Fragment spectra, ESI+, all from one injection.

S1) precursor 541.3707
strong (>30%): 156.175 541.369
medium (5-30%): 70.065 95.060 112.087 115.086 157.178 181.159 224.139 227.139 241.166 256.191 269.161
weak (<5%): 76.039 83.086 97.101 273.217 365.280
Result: Ion formula probably C26H49N6O6+. Estimated probability 0.64. Eluted at 10.2 min.
Assigned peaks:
  m/z 541.369 C26H49N6O6+ precursor
  m/z 365.280 C21H37N2O3+
  m/z 273.217 C14H29N2O3+
  m/z 269.161 C12H21N4O3+
  m/z 256.191 C14H26NO3+
  m/z 241.166 C11H21N4O2+
  m/z 227.139 C11H19N2O3+
  m/z 224.139 C11H18N3O2+
  m/z 181.159 C12H21O+
  m/z 156.175 C10H22N+
  m/z 115.086 C5H11N2O+
  m/z 112.087 C5H10N3+
  m/z 97.101 C7H13+
  m/z 95.060 C5H7N2+
  m/z 83.086 C6H11+
  m/z 76.039 C2H6NO2+
  m/z 70.065 C4H8N+

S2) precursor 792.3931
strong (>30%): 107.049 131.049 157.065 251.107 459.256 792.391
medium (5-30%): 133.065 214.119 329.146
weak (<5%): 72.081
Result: Tentatively Alterochromide B, CCC(C)C1NC(=O)C(CC(N)=O)NC(=O)C(CC(N)=O)NC(=O)C(C(C)C)NC(=O)C(NC(=O)C=CC=CC=CC=CC=Cc2ccc(O)cc2)C(C)OC1=O or a related isomer (C40H53N7O10, [M+H]+). Likely class: Peptidomimetics. Estimated probability 0.50. Eluted at 10.3 min.
Assigned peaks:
  m/z 792.391 C40H54N7O10+ precursor
  m/z 329.146 C13H21N4O6+
  m/z 251.107 C17H15O2+
  m/z 214.119 C9H16N3O3+
  m/z 157.065 C11H9O+
  m/z 133.065 C9H9O+
  m/z 131.049 C9H7O+
  m/z 107.049 C7H7O+
  m/z 72.081 C4H10N+

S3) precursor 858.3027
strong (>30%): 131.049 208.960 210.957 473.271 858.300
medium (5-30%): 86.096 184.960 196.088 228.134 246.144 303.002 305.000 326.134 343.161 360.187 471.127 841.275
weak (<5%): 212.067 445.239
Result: C39H53BrN7O10+; most likely C39H52BrN7O10 as [M+H]+. No structure assigned. Estimated probability 0.80. Eluted at 10.6 min.
Candidates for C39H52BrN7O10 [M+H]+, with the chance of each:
  CCC(C)C1NC(=O)C(NC(=O)C=CC=CC=CC=Cc2ccc(O)c(Br)c2)C(C)OC(=O)C(CC(C)C)NC(=O)C(CC(N)=O)NC(=O)C(CC(N)=O)NC1=O (in silico), p=0.08
  CCC(C)C1NC(=O)C(NC(=O)C=CC=CC=CC=Cc2ccc(O)c(Br)c2)C(C)OC(=O)C(C(C)CC)NC(=O)C(CC(N)=O)NC(=O)C(CC(N)=O)NC1=O (in silico), p=0.06
  something else, p=0.86
Assigned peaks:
  m/z 858.300 C39H53BrN7O10+ precursor
  m/z 841.275 C39H50BrN6O10+ (loss of NH3)
  m/z 228.134 C10H18N3O3+
  m/z 208.960 C9H6BrO+
  m/z 184.960 C7H6BrO+
  m/z 131.049 C9H7O+
  m/z 86.096 C5H12N+

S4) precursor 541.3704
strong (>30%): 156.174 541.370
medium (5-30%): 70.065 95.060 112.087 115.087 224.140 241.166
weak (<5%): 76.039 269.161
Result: Ion formula probably C26H49N6O6+. Estimated probability 0.64. Eluted at 10.9 min.
Assigned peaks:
  m/z 541.370 C26H49N6O6+ precursor
  m/z 269.161 C12H21N4O3+
  m/z 241.166 C11H21N4O2+
  m/z 156.174 C10H22N+
  m/z 115.087 C5H11N2O+
  m/z 112.087 C5H10N3+
  m/z 95.060 C5H7N2+
  m/z 76.039 C2H6NO2+
  m/z 70.065 C4H8N+

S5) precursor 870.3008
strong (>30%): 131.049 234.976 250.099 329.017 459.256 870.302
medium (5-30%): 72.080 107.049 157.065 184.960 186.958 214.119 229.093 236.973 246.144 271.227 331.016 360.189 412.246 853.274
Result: Tentatively Bromoalterochromide B', CC(C)CC1NC(=O)C(CC(N)=O)NC(=O)C(CC(N)=O)NC(=O)C(C(C)C)NC(=O)C(NC(=O)C=CC=CC=CC=CC=Cc2ccc(O)c(Br)c2)C(C)OC1=O or a related isomer (C40H52BrN7O10, [M+H]+). Estimated probability 0.50. Eluted at 10.9 min.
Assigned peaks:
  m/z 870.302 C40H53BrN7O10+ precursor
  m/z 853.274 C40H50BrN6O10+ (loss of NH3)
  m/z 271.227 C16H31O3+
  m/z 246.144 C10H20N3O4+
  m/z 234.976 C11H8BrO+
  m/z 214.119 C9H16N3O3+
  m/z 184.960 C7H6BrO+
  m/z 157.065 C11H9O+
  m/z 131.049 C9H7O+
  m/z 107.049 C7H7O+
  m/z 72.080 C4H10N+

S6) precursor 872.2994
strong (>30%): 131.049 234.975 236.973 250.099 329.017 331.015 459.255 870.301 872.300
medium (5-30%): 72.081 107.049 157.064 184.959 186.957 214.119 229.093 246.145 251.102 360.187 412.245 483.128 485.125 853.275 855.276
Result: Ion formula probably C40H53BrN7O10+. The selected precursor is its M+2 isotope peak. Estimated probability 0.53. Eluted at 10.9 min.

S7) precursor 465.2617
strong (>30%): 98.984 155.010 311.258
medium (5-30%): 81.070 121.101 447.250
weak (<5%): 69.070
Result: A weak lead: LPG 16:1, C22H43O9P, [M+H-H2O]+. Estimated probability 0.59. Eluted at 11.0 min.
Assigned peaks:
  m/z 447.250 C22H40O7P+ (loss of H2O)
  m/z 311.258 C19H35O3+
  m/z 155.010 C3H8O5P+
  m/z 121.101 C9H13+
  m/z 98.984 H4O4P+
  m/z 81.070 C6H9+
  m/z 69.070 C5H9+

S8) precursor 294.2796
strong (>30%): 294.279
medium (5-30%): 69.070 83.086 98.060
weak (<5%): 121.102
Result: C19H36NO+; most likely C19H35NO as [M+H]+. No structure assigned. Estimated probability 0.89. Eluted at 11.1 min.
Candidates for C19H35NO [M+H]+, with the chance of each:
  N-(7-methyltridecan-7-yl)pent-4-ynamide, C#CCCC(=O)NC(C)(CCCCCC)CCCCCC, p=0.14
  3,7,11-trimethyl-N-(2-methylpropyl)dodeca-2,4-dienamide, CC(C=CCC(C)CCCC(C)C)=CC(=O)NCC(C)C, p=0.05
  CCCCCCC1CCC2CCCCC23CCC(CO)N13, p=0.05
  something else, p=0.76
Assigned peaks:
  m/z 294.279 C19H36NO+ precursor
  m/z 121.102 C9H13+
  m/z 98.060 C5H8NO+
  m/z 83.086 C6H11+
  m/z 69.070 C5H9+

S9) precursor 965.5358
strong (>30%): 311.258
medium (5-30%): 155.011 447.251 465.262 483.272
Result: Ion formula probably C44H87O18P2+. Estimated probability 0.81. Eluted at 11.2 min.
Assigned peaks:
  m/z 311.258 C19H35O3+
  m/z 155.011 C3H8O5P+

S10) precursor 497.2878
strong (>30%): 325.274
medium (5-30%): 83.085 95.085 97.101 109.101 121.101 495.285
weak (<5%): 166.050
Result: A weak lead: LPG 17:1, C23H45O9P, [M+H]+. Estimated probability 0.70. Eluted at 11.7 min.
Assigned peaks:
  m/z 325.274 C20H37O3+
  m/z 121.101 C9H13+
  m/z 109.101 C8H13+
  m/z 97.101 C7H13+
  m/z 95.085 C7H11+
  m/z 83.085 C6H11+

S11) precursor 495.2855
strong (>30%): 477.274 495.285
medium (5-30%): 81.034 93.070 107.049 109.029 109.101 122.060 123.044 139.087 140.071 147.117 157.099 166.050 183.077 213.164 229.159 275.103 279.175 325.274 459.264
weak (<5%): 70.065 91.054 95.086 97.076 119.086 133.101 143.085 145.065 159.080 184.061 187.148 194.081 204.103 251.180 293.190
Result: C29H39N2O5+; most likely C29H38N2O5 as [M+H]+. No structure assigned. Estimated probability 0.85. Eluted at 12.1 min.
Candidates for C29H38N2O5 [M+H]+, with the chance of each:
  Ikarugamycin epoxide, CCC1C(C)CC2C3CC4C=CC(O)=C5C(=O)NC(CCCNC(=O)C=CCC4C3C3OC3C12)C5=O, p=0.16
  Xanthobaccin C, CCC1CC2CC3C4CC=CC(=O)NCCCC5NC(=O)C(=C5O)C(=O)C=CC4CC(=O)C3C2C1C, p=0.14
  something else, p=0.70
Assigned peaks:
  m/z 495.285 C29H39N2O5+ precursor
  m/z 477.274 C29H37N2O4+ (loss of H2O)
  m/z 459.264 C29H35N2O3+ (loss of 2 H2O)
  m/z 293.190 C21H25O+
  m/z 279.175 C20H23O+
  m/z 275.103 C14H15N2O4+
  m/z 251.180 C19H23+
  m/z 229.159 C16H21O+
  m/z 213.164 C16H21+
  m/z 194.081 C10H12NO3+
  m/z 187.148 C14H19+
  m/z 184.061 C8H10NO4+
  m/z 183.077 C8H11N2O3+
  m/z 166.050 C8H8NO3+
  m/z 159.080 C11H11O+
  m/z 147.117 C11H15+
  m/z 145.065 C10H9O+
  m/z 143.085 C11H11+
  m/z 140.071 C7H10NO2+
  m/z 139.087 C7H11N2O+
  m/z 133.101 C10H13+
  m/z 123.044 C7H7O2+
  m/z 122.060 C7H8NO+
  m/z 119.086 C9H11+
  m/z 109.101 C8H13+
  m/z 109.029 C6H5O2+
  m/z 107.049 C7H7O+
  m/z 97.076 C5H9N2+
  m/z 95.086 C7H11+
  m/z 93.070 C7H9+
  m/z 91.054 C7H7+
  m/z 81.034 C5H5O+
  m/z 70.065 C4H8N+

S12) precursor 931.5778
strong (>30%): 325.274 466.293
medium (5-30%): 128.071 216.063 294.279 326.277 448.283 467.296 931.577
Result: Ion formula probably C44H89N2O14P2+. Likely class: Glycerophospholipids. Estimated probability 0.81. Eluted at 12.5 min.
Assigned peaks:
  m/z 931.577 C44H89N2O14P2+ precursor
  m/z 325.274 C20H37O3+
  m/z 294.279 C19H36NO+
  m/z 216.063 C5H15NO6P+
  m/z 128.071 C6H10NO2+

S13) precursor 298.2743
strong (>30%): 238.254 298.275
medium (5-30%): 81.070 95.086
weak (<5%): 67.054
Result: C18H36NO2+; most likely C18H35NO2 as [M+H]+. No structure assigned. Estimated probability 0.87. Eluted at 12.7 min.
Assigned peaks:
  m/z 298.275 C18H36NO2+ precursor
  m/z 238.254 C16H32N+ (loss of C2H4O2)
  m/z 95.086 C7H11+
  m/z 81.070 C6H9+
  m/z 67.054 C5H7+

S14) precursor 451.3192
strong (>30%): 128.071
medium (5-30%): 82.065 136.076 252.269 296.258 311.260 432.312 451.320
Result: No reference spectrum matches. Formula candidates: C25H43N2O5+, score 0.09. Small ions: 136.076 C8H10NO+, 82.065 C5H8N+. Eluted at 12.8 min.

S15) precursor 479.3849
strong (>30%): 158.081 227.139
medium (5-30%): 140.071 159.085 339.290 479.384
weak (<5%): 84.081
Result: Ion formula probably C28H51N2O4+. This scan alone may not settle the call. Estimated probability 0.68. Eluted at 12.8 min.
Candidates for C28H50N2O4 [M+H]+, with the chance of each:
  CC(CCC(=O)NCCN(C)C)C1CCC2C3C(O)CC4CC(O)CCC4(C)C3CC(O)C12C, p=0.12
  Putrescine-CA, CC(CCC(=O)NCCCCN)C1CCC2C3C(O)CC4CC(O)CCC4(C)C3CC(O)C12C, p=0.04
  something else, p=0.84
Assigned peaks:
  m/z 479.384 C28H51N2O4+ precursor
  m/z 339.290 C21H39O3+
  m/z 227.139 C11H19N2O3+
  m/z 158.081 C7H12NO3+
  m/z 140.071 C7H10NO2+
  m/z 84.081 C5H10N+

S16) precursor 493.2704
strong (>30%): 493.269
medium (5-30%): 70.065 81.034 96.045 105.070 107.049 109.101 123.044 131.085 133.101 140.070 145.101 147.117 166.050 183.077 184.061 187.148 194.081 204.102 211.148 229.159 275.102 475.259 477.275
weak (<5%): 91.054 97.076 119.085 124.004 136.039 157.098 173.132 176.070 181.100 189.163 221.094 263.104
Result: C29H37N2O5+; most likely C29H36N2O5 as [M+H]+. No structure assigned. Estimated probability 0.86. Eluted at 12.9 min.
Assigned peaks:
  m/z 493.269 C29H37N2O5+ precursor
  m/z 475.259 C29H35N2O4+ (loss of H2O)
  m/z 275.102 C14H15N2O4+
  m/z 229.159 C16H21O+
  m/z 211.148 C16H19+
  m/z 204.102 C12H14NO2+
  m/z 194.081 C10H12NO3+
  m/z 189.163 C14H21+
  m/z 187.148 C14H19+
  m/z 184.061 C8H10NO4+
  m/z 183.077 C8H11N2O3+
  m/z 176.070 C10H10NO2+
  m/z 173.132 C13H17+
  m/z 166.050 C8H8NO3+
  m/z 147.117 C11H15+
  m/z 145.101 C11H13+
  m/z 140.070 C7H10NO2+
  m/z 136.039 C7H6NO2+
  m/z 133.101 C10H13+
  m/z 131.085 C10H11+
  m/z 123.044 C7H7O2+
  m/z 119.085 C9H11+
  m/z 109.101 C8H13+
  m/z 107.049 C7H7O+
  m/z 105.070 C8H9+
  m/z 97.076 C5H9N2+
  m/z 96.045 C5H6NO+
  m/z 91.054 C7H7+
  m/z 81.034 C5H5O+
  m/z 70.065 C4H8N+

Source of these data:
Species: Pseudoalteromonas
Mass spectrometer: impact II
Preparation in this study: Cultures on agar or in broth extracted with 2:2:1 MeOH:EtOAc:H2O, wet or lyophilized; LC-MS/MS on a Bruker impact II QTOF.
Medium: agar
Extract: Lyophilized
Strain: Of7-H1
Dataset: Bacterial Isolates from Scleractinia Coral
